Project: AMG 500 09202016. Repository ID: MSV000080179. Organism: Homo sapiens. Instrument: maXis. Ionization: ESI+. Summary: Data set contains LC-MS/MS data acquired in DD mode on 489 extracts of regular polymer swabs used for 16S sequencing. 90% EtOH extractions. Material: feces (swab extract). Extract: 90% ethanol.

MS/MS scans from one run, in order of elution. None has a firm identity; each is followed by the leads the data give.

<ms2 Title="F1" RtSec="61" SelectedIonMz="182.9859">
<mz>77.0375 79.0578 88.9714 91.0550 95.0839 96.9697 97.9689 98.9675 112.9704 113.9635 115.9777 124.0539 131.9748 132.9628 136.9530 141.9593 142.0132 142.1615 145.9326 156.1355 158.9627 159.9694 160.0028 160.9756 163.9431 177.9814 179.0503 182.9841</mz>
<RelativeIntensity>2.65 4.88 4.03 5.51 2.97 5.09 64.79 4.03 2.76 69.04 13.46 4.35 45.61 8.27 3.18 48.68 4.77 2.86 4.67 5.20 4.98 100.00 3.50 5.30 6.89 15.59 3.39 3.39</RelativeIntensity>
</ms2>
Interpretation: Likely inorganic or metal-containing ion.

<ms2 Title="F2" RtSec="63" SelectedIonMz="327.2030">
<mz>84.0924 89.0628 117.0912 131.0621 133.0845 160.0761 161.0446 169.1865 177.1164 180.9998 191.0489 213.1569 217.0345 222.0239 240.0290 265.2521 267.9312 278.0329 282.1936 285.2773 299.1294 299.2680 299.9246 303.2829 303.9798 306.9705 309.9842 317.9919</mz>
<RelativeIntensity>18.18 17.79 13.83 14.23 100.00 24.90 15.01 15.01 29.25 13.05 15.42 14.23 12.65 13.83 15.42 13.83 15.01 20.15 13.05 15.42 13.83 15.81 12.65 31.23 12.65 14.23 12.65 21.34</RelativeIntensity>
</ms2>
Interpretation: Tentative composition C14H31O8+. This scan alone may not settle the call. Much of the strong signal is not assigned to this ion.

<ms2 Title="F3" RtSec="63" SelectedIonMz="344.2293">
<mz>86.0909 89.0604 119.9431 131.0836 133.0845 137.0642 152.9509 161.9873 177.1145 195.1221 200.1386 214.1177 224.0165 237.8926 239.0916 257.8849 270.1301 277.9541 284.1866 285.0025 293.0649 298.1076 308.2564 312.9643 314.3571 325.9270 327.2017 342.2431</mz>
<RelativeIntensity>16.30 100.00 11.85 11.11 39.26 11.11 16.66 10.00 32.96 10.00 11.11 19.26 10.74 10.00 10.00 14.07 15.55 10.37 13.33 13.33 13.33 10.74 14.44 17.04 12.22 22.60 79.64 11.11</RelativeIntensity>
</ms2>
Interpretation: Tentative composition C14H34NO8+. This scan alone may not settle the call.

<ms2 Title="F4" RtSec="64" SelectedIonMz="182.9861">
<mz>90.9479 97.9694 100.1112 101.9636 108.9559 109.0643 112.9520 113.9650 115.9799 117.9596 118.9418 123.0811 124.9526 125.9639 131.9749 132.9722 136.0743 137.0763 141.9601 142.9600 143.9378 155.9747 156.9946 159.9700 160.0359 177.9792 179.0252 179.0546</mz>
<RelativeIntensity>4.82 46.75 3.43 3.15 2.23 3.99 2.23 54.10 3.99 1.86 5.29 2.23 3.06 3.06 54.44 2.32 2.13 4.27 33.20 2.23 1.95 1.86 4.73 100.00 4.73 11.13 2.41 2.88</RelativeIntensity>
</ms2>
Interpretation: Likely inorganic or metal-containing ion.

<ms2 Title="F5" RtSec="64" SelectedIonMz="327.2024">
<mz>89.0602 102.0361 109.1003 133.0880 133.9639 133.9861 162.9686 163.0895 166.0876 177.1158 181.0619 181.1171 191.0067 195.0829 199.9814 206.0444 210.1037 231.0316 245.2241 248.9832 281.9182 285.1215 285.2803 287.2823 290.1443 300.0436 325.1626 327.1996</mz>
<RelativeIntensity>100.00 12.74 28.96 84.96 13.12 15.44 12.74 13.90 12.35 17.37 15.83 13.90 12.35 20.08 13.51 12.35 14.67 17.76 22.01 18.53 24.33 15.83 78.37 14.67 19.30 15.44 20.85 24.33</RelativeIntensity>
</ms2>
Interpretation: [M+H]+ of C14H30O8; best candidate, uncertain: heptaethylene glycol, OCCOCCOCCOCCOCCOCCOCCO. Much of the strong signal is not assigned to this ion.

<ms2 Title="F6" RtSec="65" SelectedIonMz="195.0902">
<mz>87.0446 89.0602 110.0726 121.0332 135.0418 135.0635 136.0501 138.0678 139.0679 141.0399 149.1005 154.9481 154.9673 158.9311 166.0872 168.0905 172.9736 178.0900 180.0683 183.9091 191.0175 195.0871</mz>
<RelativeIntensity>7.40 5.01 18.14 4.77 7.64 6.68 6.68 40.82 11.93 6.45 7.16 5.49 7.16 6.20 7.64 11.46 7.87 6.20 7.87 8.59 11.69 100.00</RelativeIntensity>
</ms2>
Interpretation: By mass alone: 89.0602 C4H9O2+, 87.0446 C4H7O2+.

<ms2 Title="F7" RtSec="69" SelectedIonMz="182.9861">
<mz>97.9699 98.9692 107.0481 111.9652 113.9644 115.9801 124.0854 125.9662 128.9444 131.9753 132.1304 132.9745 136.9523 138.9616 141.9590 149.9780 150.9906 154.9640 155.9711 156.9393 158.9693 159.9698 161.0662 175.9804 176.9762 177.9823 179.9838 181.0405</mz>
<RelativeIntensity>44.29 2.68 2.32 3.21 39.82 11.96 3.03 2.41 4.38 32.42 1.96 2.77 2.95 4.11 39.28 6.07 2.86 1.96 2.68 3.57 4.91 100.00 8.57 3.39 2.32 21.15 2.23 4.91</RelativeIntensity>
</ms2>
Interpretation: Likely inorganic or metal-containing ion.

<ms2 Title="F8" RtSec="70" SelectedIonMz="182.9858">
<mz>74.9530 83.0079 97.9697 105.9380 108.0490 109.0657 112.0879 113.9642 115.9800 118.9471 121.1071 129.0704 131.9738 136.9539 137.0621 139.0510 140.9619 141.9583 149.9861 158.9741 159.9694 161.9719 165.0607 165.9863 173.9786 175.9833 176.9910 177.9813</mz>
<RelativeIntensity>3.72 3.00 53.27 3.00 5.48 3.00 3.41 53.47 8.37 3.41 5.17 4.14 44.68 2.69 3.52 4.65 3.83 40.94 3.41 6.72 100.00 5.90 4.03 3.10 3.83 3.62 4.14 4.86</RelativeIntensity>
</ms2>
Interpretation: Likely inorganic or metal-containing ion.

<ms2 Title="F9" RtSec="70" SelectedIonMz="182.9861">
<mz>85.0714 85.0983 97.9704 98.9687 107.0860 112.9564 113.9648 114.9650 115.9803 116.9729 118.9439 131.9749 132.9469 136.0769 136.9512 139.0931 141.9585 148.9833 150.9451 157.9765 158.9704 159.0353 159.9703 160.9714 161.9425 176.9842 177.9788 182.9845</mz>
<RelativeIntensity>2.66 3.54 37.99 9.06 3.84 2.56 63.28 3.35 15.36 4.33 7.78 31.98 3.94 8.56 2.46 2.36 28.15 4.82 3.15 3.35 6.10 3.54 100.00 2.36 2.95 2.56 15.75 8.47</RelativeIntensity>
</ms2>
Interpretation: Likely inorganic or metal-containing ion.

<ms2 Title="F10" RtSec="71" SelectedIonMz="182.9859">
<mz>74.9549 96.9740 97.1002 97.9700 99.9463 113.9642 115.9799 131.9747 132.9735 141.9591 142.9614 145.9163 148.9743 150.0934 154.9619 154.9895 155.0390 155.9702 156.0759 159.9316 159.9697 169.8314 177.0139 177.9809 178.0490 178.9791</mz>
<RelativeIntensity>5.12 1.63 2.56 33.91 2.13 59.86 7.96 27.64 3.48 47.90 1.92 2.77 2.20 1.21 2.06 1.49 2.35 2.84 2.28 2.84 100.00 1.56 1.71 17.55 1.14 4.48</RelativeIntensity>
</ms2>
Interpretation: Likely inorganic or metal-containing ion.

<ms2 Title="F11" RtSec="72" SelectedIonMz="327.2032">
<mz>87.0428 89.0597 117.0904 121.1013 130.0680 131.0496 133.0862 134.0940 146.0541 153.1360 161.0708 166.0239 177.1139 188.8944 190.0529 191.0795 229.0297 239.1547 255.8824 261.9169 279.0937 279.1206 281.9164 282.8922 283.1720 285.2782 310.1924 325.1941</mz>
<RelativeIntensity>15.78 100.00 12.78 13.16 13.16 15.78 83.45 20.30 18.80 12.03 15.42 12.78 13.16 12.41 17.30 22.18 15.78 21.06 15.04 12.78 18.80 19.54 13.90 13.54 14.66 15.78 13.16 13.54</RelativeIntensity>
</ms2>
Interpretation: Tentative composition C14H31O8+. This scan alone may not settle the call. Much of the strong signal is not assigned to this ion.

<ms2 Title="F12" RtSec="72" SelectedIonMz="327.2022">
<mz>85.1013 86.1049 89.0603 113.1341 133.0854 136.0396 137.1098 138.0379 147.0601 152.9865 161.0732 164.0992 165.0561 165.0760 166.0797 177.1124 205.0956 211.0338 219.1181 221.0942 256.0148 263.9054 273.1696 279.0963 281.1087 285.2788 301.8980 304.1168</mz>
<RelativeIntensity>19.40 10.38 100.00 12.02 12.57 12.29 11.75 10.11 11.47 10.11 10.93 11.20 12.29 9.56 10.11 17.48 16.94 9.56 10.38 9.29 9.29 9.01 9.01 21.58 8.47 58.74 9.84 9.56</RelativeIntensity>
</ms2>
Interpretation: [M+H]+ of C14H30O8; best candidate, uncertain: heptaethylene glycol, OCCOCCOCCOCCOCCOCCOCCO. Much of the strong signal is not assigned to this ion.

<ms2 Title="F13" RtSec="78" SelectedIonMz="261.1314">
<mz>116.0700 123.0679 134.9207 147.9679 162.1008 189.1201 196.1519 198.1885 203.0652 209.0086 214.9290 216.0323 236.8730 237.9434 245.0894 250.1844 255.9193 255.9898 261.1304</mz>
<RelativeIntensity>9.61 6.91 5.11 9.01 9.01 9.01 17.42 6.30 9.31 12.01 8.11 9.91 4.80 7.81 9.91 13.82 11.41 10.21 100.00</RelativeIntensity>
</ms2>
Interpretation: Tentative composition C10H22NaO6+. This ion alone may not settle the call.

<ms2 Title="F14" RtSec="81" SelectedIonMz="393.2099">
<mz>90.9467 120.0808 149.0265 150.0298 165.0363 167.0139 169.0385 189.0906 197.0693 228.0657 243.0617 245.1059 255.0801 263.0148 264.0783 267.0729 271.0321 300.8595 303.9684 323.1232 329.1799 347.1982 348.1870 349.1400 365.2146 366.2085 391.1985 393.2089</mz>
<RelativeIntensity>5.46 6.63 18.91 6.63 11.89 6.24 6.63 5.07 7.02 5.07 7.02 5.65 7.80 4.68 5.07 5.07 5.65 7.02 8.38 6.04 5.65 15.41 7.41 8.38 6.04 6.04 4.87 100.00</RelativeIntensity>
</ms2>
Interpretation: Neutral losses: CO to 365.2146, CH3NO to 348.1870. By mass alone: 120.0808 C8H10N+. Often a marker: 120.0808 (phenylalanine immonium); isomers are possible.

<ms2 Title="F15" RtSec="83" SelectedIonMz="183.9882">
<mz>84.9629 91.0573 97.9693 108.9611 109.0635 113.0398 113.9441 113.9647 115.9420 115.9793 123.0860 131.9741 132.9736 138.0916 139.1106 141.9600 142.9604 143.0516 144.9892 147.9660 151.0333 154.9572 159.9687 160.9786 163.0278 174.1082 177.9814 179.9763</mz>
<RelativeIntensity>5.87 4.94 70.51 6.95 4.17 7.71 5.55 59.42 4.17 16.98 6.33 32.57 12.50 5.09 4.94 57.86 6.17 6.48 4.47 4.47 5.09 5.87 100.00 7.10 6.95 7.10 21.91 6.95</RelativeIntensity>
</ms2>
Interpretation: Likely inorganic or metal-containing ion.
